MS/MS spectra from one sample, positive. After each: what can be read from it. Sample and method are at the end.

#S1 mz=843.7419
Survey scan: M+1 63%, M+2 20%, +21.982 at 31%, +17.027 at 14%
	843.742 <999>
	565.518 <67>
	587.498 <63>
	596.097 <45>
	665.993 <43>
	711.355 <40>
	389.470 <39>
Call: The ion is C52H100NaO6+. Another ion of the same compound would help confirm this. Retention time: 884 s. Collision energy 22.5.

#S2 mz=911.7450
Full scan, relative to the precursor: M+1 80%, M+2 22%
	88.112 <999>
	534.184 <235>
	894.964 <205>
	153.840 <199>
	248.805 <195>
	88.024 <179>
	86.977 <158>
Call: The ion is C56H104KO6+. Another ion of the same compound would help confirm this. Some main peaks are unassigned, so the spectrum may be mixed. Retention time: 884 s. Collision energy 22.5.

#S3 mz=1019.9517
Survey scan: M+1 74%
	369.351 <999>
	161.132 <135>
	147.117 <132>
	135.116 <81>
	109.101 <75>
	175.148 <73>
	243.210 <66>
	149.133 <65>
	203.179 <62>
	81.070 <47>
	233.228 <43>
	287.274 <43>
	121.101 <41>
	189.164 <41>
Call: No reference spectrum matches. No formula scored well. Fragments with one fitting formula: 161.132 C12H17+, 149.133 C11H17+, 147.117 C11H15+, 135.116 C10H15+, 109.101 C8H13+. Retention time: 884 s. Collision energy 22.5.

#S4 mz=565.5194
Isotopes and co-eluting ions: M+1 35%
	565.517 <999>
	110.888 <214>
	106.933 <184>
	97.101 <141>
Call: Tentative composition C36H69O4+. Retention time: 884 s. Collision energy 22.5.

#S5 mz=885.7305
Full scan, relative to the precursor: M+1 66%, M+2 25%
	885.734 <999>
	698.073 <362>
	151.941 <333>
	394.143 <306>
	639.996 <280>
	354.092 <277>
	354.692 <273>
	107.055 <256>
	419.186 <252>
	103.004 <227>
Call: The ion is C54H102KO6+. Another ion of the same compound would help confirm this. Retention time: 885 s. Collision energy 22.5.

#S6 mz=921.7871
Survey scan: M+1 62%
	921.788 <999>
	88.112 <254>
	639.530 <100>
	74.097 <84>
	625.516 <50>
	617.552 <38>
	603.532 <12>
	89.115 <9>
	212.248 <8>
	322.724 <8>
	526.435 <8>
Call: The ion is C58H106NaO6+. Another ion of the same compound would help confirm this. Retention time: 885 s. Collision energy 22.5.

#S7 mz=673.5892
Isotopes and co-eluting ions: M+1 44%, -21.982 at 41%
	673.590 <999> C45H78NaO2+ precursor
	305.245 <293> C18H34NaO2+
	661.556 <40>
	60.948 <32>
	324.210 <31>
	109.102 <29> C8H13+
	153.182 <26>
Call: Probably CE 18:1, C45H78O2, as [M+Na]+. Another ion of the same compound would help confirm this. Retention time: 885 s. Collision energy 22.5.

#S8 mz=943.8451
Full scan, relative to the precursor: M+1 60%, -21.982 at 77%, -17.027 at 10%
	644.568 <999>
	643.567 <498> C42H75O4+
	618.550 <239>
	604.538 <200>
	629.550 <134>
	630.550 <129>
	603.532 <129>
	635.701 <127>
	525.415 <122> C31H57O6+
	542.366 <120>
Call: Tentative composition C59H111N2O6+. Another ion of the same compound would help confirm this. Retention time: 885 s. Collision energy 22.5.

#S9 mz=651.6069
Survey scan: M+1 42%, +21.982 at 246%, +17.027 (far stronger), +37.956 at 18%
	81.070 <999> C6H9+
	363.326 <704> C24H43O2+
	369.352 <530> C27H45+
	375.326 <111> C25H43O2+
	651.607 <97> C45H79O2+ precursor
	95.085 <78> C7H11+
	363.368 <73>
	79.054 <63> C6H7+
	179.181 <61>
	87.867 <58>
	514.788 <55>
	107.085 <51> C8H11+
	215.180 <51> C16H23+
	190.230 <49>
Call: Ion C45H79O2+, likely [M+H]+ of C45H78O2; structure open. Class: Steroids and steroid derivatives. Retention time: 885 s. Collision energy 22.5.
Candidates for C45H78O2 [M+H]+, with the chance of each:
- 30% CCCCCC=CCC=CCCCCCCCC(=O)OC1CCC2(C)C(CCC3C2CCC2(C)C(C(C)CCCC(C)C)CCC32)C1
- 3% CC(C)CCCC(C)C1CCC2C3CC=C4CC(CCCCCCCCC=CCCCCCCCC(=O)O)CCC4(C)C3CCC12C
- 67% other

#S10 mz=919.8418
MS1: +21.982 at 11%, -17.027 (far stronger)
	619.558 <999>
	620.561 <597> C39H74NO4+
	618.555 <507>
	605.542 <471>
	606.547 <391> C38H72NO4+
	604.540 <295>
	95.085 <68> C7H11+
	617.549 <57>
	88.112 <54> C5H14N+
	266.258 <53>
	592.530 <52> C37H70NO4+
	632.572 <47>
	591.524 <46>
	280.273 <44>
Call: The ion is C57H111N2O6+. Another ion of the same compound would help confirm this. Retention time: 885 s. Collision energy 22.5.

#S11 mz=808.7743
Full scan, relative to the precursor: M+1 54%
	535.509 <999> C35H67O3+
	85.101 <298> C6H13+
	749.832 <230>
	387.823 <184>
	152.153 <183>
	540.983 <182>
	537.526 <182> C35H69O3+
	722.936 <178>
	167.079 <164>
Call: Ion C51H102NO5+, likely [M+NH4]+ of C51H98O5; structure open. Retention time: 886 s. Collision energy 22.5.

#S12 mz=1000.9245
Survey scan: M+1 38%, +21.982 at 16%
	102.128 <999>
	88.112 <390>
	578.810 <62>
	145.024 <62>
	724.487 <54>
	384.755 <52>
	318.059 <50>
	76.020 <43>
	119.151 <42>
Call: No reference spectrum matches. No formula scored well. Fragments with one fitting formula: 102.128 C6H16N+, 88.112 C5H14N+. Retention time: 887 s. Collision energy 22.5.

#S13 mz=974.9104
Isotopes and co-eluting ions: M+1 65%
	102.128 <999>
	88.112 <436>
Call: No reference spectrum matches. No formula scored well. Fragments with one fitting formula: 102.128 C6H16N+, 88.112 C5H14N+. Retention time: 888 s. Collision energy 22.5.

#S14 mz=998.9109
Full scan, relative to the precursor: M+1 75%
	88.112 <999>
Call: Tentative composition C64H120NO6+. Retention time: 888 s. Collision energy 22.5.

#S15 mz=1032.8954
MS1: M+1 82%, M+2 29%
	733.610 <999> C49H81O4+
	603.533 <734> C39H71O4+
	95.085 <175> C7H11+
	589.298 <150>
	801.336 <137>
	420.933 <129>
	921.673 <126>
	135.116 <124> C10H15+
	109.101 <112> C8H13+
	167.985 <101>
	149.153 <100>
Call: Tentative composition C67H118NO6+. Retention time: 888 s. Collision energy 22.5.

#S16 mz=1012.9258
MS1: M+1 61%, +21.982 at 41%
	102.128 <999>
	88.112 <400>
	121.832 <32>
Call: Tentative composition C65H122NO6+. A better scan would help confirm this. Retention time: 888 s. Collision energy 22.5.

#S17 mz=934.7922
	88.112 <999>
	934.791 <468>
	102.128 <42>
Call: Tentative composition C60H104NO6+. A better scan would help confirm this. The spectrum may be mixed. Retention time: 889 s. Collision energy 22.5.

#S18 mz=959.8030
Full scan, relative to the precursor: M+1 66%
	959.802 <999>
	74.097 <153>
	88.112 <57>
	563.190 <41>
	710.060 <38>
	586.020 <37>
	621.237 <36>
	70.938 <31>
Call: The ion is C61H108NaO6+. Another ion of the same compound would help confirm this. Retention time: 889 s. Collision energy 22.5.

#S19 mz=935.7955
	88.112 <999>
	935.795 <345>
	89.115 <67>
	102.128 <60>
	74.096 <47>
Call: The ion is C59H106NaO6+. The selected precursor is its M+2 isotope peak. The spectrum may be mixed. Retention time: 889 s. Collision energy 22.5.

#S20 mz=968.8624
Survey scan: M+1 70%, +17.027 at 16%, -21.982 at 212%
	669.582 <999> C44H77O4+
	603.532 <637> C39H71O4+
	581.398 <124>
	182.070 <121>
	181.907 <103>
	655.554 <100> C42H73NO4+•
	481.176 <100>
	180.942 <98>
	346.057 <96>
	156.995 <95>
	227.755 <88>
	74.931 <87>
Call: Ion C62H114NO6+, likely [M+NH4]+ of C62H110O6; structure open. Class: Glycerolipids. Retention time: 889 s. Collision energy 22.5.

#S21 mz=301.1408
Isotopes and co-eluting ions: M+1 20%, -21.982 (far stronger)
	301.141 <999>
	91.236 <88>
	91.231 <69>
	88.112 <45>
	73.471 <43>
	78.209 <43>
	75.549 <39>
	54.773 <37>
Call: The ion is C16H22NaO4+. Another ion of the same compound would help confirm this. Retention time: 891 s. Collision energy 22.5.

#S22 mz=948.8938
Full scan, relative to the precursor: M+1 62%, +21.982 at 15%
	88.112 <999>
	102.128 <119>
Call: Tentative composition C60H118NO6+. A better scan would help confirm this. Retention time: 891 s. Collision energy 22.5.

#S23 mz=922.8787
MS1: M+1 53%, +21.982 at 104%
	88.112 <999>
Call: Tentative composition C58H116NO6+. Class: Glycerolipids. Retention time: 892 s. Collision energy 22.5.

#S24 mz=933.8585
	633.573 <999>
	634.575 <682> C40H76NO4+
	605.542 <637>
	632.568 <596>
	604.539 <393>
	606.545 <351> C38H72NO4+
	631.564 <121>
	95.085 <96> C7H11+
	83.086 <76> C6H11+
	97.101 <75> C7H13+
	603.534 <69>
	81.070 <41> C6H9+
	266.257 <41>
	649.512 <40>
Call: The ion is C58H113N2O6+. Another ion of the same compound would help confirm this. The spectrum may be mixed. Retention time: 892 s. Collision energy 22.5.

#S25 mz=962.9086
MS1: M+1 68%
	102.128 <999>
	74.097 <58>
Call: Tentative composition C61H120NO6+. A better scan would help confirm this. Retention time: 894 s. Collision energy 22.5.

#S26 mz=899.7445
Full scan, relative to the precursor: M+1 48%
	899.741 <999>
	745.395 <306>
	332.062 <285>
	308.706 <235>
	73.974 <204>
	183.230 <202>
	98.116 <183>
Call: The ion is C55H104KO6+. Another ion of the same compound would help confirm this. Retention time: 894 s. Collision energy 22.5.

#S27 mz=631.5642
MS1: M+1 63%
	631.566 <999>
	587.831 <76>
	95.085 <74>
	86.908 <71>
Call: Tentative composition C41H75O4+. A better scan would help confirm this. Retention time: 894 s. Collision energy 22.5.

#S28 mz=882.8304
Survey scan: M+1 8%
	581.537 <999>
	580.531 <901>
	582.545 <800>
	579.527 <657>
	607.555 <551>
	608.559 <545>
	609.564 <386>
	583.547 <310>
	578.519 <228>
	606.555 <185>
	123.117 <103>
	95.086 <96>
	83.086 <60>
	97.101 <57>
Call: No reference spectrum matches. No formula scored well. Fragments with one fitting formula: 123.117 C9H15+, 97.101 C7H13+, 95.086 C7H11+, 83.086 C6H11+. Retention time: 895 s. Collision energy 22.5.

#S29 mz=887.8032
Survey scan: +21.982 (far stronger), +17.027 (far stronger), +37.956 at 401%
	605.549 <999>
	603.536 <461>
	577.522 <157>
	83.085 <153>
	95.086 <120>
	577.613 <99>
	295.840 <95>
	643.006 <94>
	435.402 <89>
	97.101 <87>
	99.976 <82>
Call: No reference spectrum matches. No formula scored well. Fragments with one fitting formula: 97.101 C7H13+, 95.086 C7H11+, 83.085 C6H11+. Retention time: 896 s. Collision energy 22.5.

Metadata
Source: Homo sapiens
Instrument: Thermo Q Exactive Orbitrap
Treatment: desaturase inhibitor
Strain: HepG2
Method: Reversed phase; Acquity CSH C18 (100 x 2.1mm, 1.7um)
Time: 24 h
Material: HepG2 cells
Sample: variable: SDC_i
Study: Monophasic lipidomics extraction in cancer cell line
